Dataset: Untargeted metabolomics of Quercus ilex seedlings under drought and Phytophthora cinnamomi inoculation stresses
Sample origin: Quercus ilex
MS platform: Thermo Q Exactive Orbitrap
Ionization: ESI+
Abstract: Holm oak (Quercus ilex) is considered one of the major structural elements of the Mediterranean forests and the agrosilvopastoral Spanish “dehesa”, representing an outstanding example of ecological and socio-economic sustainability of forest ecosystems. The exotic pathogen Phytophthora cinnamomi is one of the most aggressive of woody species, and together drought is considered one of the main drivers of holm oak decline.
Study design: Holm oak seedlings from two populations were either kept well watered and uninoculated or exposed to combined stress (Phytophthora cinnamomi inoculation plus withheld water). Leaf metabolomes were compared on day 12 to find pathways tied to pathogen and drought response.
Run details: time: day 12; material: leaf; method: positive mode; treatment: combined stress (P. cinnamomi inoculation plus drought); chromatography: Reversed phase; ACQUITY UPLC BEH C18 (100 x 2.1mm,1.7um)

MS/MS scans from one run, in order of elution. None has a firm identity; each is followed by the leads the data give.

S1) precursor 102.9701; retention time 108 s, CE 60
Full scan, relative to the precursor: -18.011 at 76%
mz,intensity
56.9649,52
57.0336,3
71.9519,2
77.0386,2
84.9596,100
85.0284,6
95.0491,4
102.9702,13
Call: Reads as inorganic or metal-containing ion. This scan alone may not settle the call.

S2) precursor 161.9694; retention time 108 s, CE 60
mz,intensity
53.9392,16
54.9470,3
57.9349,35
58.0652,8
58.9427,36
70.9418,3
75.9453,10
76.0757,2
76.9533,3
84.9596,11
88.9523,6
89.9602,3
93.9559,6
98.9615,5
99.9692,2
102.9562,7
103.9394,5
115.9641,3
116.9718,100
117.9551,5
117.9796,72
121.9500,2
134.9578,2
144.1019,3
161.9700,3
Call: Reads as inorganic or metal-containing ion. The spectrum may be mixed.

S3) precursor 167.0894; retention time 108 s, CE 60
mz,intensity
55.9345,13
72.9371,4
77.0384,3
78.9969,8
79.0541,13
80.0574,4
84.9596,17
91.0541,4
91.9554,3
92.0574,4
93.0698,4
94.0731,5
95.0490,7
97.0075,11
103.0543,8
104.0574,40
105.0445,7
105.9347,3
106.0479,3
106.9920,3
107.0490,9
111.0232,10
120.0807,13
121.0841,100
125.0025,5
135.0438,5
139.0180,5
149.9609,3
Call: Ion formula C9H12NO2+; adduct and structure open. The selected precursor is its M+1 isotope peak. The spectrum may be mixed.

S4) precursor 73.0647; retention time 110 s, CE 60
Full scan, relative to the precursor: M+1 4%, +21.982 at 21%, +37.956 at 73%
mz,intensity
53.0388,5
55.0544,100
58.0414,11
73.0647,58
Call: Likely formula C4H8O ([M+H]+, ion C4H9O+). Likely class: Organooxygen compounds.
Candidates for C4H8O [M+H]+, with the chance of each: 0.30 Butanone, CCC(C)=O; 0.11 2-methylpropanal, CC(C)C=O; 0.59 none of these
Peak assignments: 73.0647 precursor; 55.0544 C4H7+

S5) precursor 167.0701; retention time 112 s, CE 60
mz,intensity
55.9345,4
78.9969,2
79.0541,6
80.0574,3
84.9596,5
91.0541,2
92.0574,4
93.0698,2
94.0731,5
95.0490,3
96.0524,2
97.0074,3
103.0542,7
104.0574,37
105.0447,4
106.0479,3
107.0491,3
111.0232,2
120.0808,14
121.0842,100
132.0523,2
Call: Small ions: 103.0542 C8H7+, 79.0541 C6H7+. The spectrum may be mixed.

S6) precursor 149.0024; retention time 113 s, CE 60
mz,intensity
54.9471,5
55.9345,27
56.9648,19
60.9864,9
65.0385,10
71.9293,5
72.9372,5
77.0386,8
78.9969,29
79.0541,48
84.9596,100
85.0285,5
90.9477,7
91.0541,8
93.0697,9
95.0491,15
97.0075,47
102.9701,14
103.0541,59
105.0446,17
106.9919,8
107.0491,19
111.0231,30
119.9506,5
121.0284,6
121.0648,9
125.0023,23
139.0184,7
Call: Unknown. The spectrum may be mixed.

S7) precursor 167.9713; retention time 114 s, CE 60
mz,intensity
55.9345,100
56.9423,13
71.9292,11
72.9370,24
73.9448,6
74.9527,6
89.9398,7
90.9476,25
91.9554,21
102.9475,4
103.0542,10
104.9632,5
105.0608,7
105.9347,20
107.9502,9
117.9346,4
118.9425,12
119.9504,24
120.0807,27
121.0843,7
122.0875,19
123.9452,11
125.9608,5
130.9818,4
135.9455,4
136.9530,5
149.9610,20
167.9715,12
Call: Reads as inorganic or metal-containing ion. The spectrum may be mixed.

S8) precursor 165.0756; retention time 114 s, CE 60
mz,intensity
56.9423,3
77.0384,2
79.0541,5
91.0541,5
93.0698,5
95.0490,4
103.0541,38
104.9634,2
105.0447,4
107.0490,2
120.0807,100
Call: Unknown. The spectrum may be mixed.

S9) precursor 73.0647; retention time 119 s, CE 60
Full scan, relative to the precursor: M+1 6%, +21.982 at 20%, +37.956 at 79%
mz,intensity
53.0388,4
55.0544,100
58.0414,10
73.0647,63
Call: Likely formula C4H8O ([M+H]+, ion C4H9O+). Likely class: Organooxygen compounds.
Candidates for C4H8O [M+H]+, with the chance of each: 0.30 Butanone, CCC(C)=O; 0.11 2-methylpropanal, CC(C)C=O; 0.59 none of these
Peak assignments: 73.0647 precursor; 55.0544 C4H7+

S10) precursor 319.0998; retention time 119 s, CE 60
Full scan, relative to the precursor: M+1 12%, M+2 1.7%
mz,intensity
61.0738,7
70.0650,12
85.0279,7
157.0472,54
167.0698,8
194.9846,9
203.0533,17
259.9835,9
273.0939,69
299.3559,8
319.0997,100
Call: Neutral losses: CH2O2 to 273.0939, C6H10O5 to 157.0472. Small ions: 85.0279 C4H5O2+, 70.0650 C4H8N+.

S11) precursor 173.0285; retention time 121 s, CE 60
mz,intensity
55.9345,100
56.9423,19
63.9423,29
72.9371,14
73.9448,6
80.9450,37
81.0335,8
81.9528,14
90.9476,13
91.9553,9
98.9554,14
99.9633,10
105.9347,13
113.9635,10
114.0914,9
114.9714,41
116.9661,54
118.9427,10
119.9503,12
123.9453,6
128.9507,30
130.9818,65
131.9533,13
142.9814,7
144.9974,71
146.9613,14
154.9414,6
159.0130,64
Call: Reads as inorganic or metal-containing ion. The spectrum may be mixed.

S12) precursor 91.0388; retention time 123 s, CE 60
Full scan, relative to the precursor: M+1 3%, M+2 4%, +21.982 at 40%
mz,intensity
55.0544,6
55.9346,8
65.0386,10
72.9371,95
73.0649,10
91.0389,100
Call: Likely formula C3H6O3 ([M+H]+, ion C3H7O3+).

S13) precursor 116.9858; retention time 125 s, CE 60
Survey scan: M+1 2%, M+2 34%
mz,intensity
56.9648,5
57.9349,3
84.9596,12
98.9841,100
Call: Reads as inorganic or metal-containing ion.

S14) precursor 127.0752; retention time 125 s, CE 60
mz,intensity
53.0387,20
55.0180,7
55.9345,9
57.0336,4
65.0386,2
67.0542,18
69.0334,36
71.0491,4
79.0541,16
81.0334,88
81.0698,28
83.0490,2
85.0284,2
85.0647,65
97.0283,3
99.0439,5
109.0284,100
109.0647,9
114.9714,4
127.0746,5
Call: Likely formula C7H10O2 ([M+H]+, ion C7H11O2+). The spectrum may be mixed.
Candidates for C7H10O2 [M+H]+, with the chance of each: 0.19 2-(Ethoxymethyl)furan, CCOCc1ccco1; 0.19 6-oxohept-3-enal, CC(=O)CC=CCC=O; 0.12 4-hydroxyhepta-3,5-dien-2-one, CC=CC(O)=CC(C)=O; 0.50 none of these
Peak assignments: 127.0746 precursor; 109.0647 C7H9O+; 99.0439 C5H7O2+; 85.0647 C5H9O+; 81.0698 C6H9+; 81.0334 C5H5O+; 79.0541 C6H7+; 71.0491 C4H7O+; 69.0334 C4H5O+; 67.0542 C5H7+; 55.0180 C3H3O+; 53.0387 C4H5+

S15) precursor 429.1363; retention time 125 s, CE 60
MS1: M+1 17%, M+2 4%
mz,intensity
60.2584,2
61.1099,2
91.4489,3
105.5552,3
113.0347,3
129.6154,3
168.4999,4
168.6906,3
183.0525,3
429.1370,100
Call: Ion formula C17H26NaO11+; adduct and structure open. This ion alone may not settle the call.
